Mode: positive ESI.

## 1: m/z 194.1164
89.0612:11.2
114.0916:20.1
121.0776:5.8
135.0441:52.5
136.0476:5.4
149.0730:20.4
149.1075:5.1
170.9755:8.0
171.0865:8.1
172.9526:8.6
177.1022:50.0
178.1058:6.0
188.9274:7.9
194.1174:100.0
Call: The ion is C11H16NO2+. It comes off at 1.5 min.

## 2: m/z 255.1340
89.0602:17.4 = C4H9O2+
107.0706:17.0 = C4H11O3+
121.0762:4.5 = C7H9N2+
149.0709:100.0 = C8H9N2O+
150.0745:10.1
167.0815:4.4 = C8H11N2O2+ (C4H8O2 lost)
193.0971:35.2 = C10H13N2O2+ (C2H6O2 lost)
194.1005:4.5
Call: [M+H]+ of C12H18N2O4; a weak lead is Cc1ccc(NC(=O)OCCOCCO)cc1N or something close to it. It comes off at 1.4 min.
Possible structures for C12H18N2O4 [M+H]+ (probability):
- Cc1ccc(NC(=O)OCCOCCO)cc1N (39%)
- Cc1ccc(N)cc1NC(=O)OCCOCCO (21%)
- Cc1c(N)cccc1NC(=O)OCCOCCO (15%)
- other (25%)

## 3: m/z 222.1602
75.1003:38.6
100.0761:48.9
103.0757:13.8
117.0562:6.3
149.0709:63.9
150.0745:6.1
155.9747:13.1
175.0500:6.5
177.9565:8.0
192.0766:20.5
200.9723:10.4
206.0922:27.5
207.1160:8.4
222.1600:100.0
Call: C12H20N3O+; most likely C12H19N3O as [M+H]+. No structure assigned. It comes off at 1.4 min.

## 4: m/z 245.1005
114.0916:100.0 = C6H12NO+
115.0949:7.6
158.1175:11.3
245.0998:10.8 = C10H14N4NaO2+ precursor
Call: Tentative composition C10H14N4NaO2+. This scan alone may not settle the call. It comes off at 1.4 min.

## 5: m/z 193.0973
107.9603:9.0
121.0761:14.4 = C7H9N2+ (C3H4O2 lost)
123.0932:7.1
135.0441:89.7 = C8H7O2+ (C2H6N2 lost)
142.9782:9.2
147.0936:7.8
149.0710:22.2 = C8H9N2O+ (C2H4O lost)
149.1093:11.1
170.9733:16.0
175.0867:22.2 = C10H11N2O+ (H2O lost)
177.0682:7.6
177.1023:75.7
188.9246:14.8
193.0971:100.0 = C10H13N2O2+ precursor
Call: Tentative composition C10H13N2O2+. This spectrum alone may not be enough to confirm it. It comes off at 1.4 min.

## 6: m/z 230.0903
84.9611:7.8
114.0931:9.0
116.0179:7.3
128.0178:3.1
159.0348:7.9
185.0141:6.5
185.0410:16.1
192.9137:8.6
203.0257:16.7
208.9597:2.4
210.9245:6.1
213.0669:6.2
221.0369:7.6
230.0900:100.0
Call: The ion is C10H13N3NaO2+. This ion alone may not settle the call. It comes off at 1.4 min.

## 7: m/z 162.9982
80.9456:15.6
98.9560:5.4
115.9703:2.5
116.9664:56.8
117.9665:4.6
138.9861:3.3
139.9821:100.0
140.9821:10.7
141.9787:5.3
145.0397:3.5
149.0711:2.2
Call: Reads as inorganic or metal-containing ion. It comes off at 1.6 min.

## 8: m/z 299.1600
89.0603:44.0 = C4H9O2+
107.0707:16.3 = C4H11O3+
114.0916:7.3 = C6H12NO+
133.0879:14.5
149.0710:8.0 = C8H9N2O+
175.0867:28.7
177.1128:4.8 = C8H17O4+
185.1654:5.8 = C10H21N2O+
193.0972:100.0 = C10H13N2O2+
194.1006:14.5
211.1078:5.3 = C10H15N2O3+ (C4H8O2 lost)
237.1233:22.0 = C12H17N2O3+ (C2H6O2 lost)
283.1747:11.5
299.1604:13.2 = C14H23N2O5+ precursor
Call: Tentative composition C14H23N2O5+. This scan alone may not settle the call. It comes off at 1.5 min.

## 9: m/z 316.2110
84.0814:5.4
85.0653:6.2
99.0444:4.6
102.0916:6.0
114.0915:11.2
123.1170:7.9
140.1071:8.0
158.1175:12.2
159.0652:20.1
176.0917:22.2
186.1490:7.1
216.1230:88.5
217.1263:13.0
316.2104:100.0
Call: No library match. Formula candidates: C16H30NO5+ 0.55. Top candidate: [M+H]+ of C16H29NO5. Under C16H30NO5+: assigned ions: 216.1230 C10H18NO4+, 186.1490 C10H20NO2+, 176.0917 C7H14NO4+, 159.0652 C7H11O4+, 158.1175 C8H16NO2+, 140.1071 C8H14NO+, 123.1170 C9H15+, 114.0915 C6H12NO+, 102.0916 C5H12NO+, 99.0444 C5H7O2+, 85.0653 C5H9O+, 84.0814 C5H10N+. It comes off at 1.5 min.

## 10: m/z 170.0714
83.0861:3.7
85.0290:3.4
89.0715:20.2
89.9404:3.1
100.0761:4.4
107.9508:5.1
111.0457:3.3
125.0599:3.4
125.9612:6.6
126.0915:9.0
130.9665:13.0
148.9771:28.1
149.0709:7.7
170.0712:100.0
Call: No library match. Formula: undetermined. By mass alone: 89.0715 C3H9N2O+. It comes off at 1.4 min.

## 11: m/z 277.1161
100.0771:1.8 = C5H10NO+
112.0768:0.8 = C6H10NO+
114.0918:2.9 = C6H12NO+
130.0880:1.8
145.0858:4.2 = C7H13O3+
149.0233:3.8 = C8H5O3+
155.0720:0.8
158.1190:0.6 = C8H16NO2+
173.0834:1.7
174.1150:2.5 = C11H14N2+•
253.8826:0.6
254.9135:0.8
272.9249:0.7
277.1158:100.0 = C12H18N2NaO4+ precursor
Call: [M+Na]+ of C12H18N2O4; a weak lead is Cc1ccc(NC(=O)OCCOCCO)cc1N or something close to it. Likely class: Benzene and substituted derivatives. This ion alone may not settle the call. It comes off at 1.4 min.

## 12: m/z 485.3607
84.0822:3.1
102.0918:100.0 = C5H12NO+
103.0963:7.2
123.1183:9.3 = C9H15+
128.1088:9.0
166.0108:2.0
184.1712:3.5
302.1972:11.8 = C15H28NO5+ from *OC(=O)CCC(=O)OC1CC(C)(C)N(CCO)C(C)(C)C1
485.3584:65.2 = C26H49N2O6+ precursor
Call: [M+H]+ of C26H48N2O6, probably CC1(C)CC(OC(=O)CCC(=O)OC2CC(C)(C)N(CCO)C(C)(C)C2)CC(C)(C)N1CCO. It comes off at 1.5 min.
Possible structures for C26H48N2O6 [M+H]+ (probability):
- CC1(C)CC(OC(=O)CCC(=O)OC2CC(C)(C)N(CCO)C(C)(C)C2)CC(C)(C)N1CCO (72%)
- CCON1C(C)(C)CC(OC(=O)CCC(=O)OC2CC(C)(C)N(OCC)C(C)(C)C2)CC1(C)C (4%)
- other (24%)

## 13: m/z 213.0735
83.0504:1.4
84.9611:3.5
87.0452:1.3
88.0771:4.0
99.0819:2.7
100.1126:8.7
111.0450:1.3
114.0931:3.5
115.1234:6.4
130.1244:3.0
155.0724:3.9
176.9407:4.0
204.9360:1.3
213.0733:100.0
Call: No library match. Formula: undetermined. By mass alone: 87.0452 C4H7O2+, 83.0504 C5H7O+. It comes off at 1.4 min.

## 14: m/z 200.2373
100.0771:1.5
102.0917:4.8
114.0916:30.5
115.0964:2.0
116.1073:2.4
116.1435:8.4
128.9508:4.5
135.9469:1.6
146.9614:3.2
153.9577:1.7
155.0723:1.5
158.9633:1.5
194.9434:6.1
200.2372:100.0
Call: Tentative composition C13H30N+. It comes off at 1.4 min.

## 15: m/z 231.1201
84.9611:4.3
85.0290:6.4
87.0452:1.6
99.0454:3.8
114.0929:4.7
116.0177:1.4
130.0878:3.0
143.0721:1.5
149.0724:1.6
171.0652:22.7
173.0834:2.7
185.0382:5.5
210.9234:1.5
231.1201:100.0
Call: Tentative composition C9H20NaO5+. This ion alone may not settle the call. It comes off at 1.4 min.

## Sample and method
Sample origin: Homo sapiens
Acquired on: Q Exactive
Study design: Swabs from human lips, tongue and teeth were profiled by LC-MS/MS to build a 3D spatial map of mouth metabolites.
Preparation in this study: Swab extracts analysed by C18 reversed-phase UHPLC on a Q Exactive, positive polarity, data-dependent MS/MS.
Method: C18 RP-UHPLC, Q Exactive, positive mode
Material: mouth swab
Study: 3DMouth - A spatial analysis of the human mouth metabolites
Keywords: Human, Swab, Mouth, Teeth
